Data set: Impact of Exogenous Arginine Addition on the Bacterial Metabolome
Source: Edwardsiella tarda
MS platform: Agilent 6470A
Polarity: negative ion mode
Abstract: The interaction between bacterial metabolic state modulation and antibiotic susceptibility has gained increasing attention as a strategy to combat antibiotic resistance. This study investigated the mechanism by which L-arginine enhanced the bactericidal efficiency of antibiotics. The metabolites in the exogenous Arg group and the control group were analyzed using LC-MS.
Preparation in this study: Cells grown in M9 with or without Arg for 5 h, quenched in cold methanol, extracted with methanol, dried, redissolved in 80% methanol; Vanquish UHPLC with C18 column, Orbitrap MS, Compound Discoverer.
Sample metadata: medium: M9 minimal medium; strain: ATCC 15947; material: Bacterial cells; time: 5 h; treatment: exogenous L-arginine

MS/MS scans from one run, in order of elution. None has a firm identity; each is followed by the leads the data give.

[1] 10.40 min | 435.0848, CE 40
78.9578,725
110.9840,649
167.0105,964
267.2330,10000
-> Reads as multiply charged ion. This ion alone may not settle the call. The spectrum may be mixed.

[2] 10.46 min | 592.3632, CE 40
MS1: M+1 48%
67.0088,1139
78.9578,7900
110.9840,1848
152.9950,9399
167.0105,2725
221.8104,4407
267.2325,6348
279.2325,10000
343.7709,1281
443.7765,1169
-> Tentative formulas, best first: C29H55NO9P- (score 0.40, explains 73%). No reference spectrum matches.

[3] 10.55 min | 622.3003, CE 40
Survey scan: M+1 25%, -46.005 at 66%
78.9579,4919 = O3P-
91.1007,879
112.0152,1422 = CH7NO3P-
112.9843,1593
113.0236,1048 = C5H5O3-
152.9950,5034 = C3H6O5P-
207.9884,866
217.8325,10000
217.8578,2034
267.2326,9214 = C17H31O2-
464.2784,7822 = C22H43NO7P-
553.8771,1140
560.2957,1239 = C27H47NO9P-
584.3591,1122
-> Composition C28H49NO12P-; not identified further. Likely class: Glycerophospholipids. A better scan would help confirm this.

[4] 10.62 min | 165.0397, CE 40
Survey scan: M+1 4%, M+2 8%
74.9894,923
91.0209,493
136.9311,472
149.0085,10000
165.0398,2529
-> Tentative formulas, best first: C6H13OS2- (score 0.14, explains 63%). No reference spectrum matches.

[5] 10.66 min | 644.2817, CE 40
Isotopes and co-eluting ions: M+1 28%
78.9578,6943 = O3P-
152.9946,5532
196.0379,1892
219.0929,10000
219.1207,8071 = C10H19O5-
232.2313,2074
267.2334,5840 = C17H31O2-
363.1747,1976
600.3003,2727
607.7509,2303
-> Ion C28H48NNaO12P-, likely [M+Na-2H]- of C28H50NO12P; structure open. Likely class: Glycerophospholipids. This ion alone may not settle the call.

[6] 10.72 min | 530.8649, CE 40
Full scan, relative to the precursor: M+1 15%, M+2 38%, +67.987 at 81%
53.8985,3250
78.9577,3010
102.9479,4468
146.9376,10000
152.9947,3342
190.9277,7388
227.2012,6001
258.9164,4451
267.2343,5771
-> Reads as inorganic or metal-containing ion.

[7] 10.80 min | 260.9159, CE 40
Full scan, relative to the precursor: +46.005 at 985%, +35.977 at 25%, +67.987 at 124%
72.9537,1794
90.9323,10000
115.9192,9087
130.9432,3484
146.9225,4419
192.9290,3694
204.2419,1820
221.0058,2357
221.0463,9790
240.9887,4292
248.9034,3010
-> Reads as inorganic or metal-containing ion.

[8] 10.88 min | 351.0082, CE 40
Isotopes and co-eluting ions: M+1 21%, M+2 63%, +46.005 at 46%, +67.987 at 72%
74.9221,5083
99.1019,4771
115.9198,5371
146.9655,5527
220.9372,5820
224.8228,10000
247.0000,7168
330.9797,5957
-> Reads as inorganic or metal-containing ion.
